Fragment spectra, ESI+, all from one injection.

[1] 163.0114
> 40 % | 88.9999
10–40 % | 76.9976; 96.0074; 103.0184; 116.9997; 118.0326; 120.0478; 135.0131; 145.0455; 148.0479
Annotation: By mass alone: 96.0074 C4H2NO2+. Formula: undetermined. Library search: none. Observed at 81 s.

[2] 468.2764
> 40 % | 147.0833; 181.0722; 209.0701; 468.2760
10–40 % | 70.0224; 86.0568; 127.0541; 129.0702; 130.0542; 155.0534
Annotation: By mass alone: 127.0541 C10H7+. Formula: undetermined. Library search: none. Observed at 84 s.

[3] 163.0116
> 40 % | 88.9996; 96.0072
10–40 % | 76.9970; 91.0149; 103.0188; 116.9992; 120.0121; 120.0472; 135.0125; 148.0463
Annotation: By mass alone: 96.0072 C4H2NO2+. Formula candidates: C5H4N2NaO3+, score 0.10. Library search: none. Observed at 84 s.

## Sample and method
Species: Paenibacillus
Instrument: impact HD
Study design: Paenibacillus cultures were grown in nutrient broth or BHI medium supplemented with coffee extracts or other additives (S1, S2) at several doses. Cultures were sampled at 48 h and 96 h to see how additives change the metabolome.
This injection: material: bacterial culture extract; time: 96 h; treatment: coffee extract; medium: Nutrient Broth
Dataset: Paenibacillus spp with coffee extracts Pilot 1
Keywords: Paenibacillus, Coffee
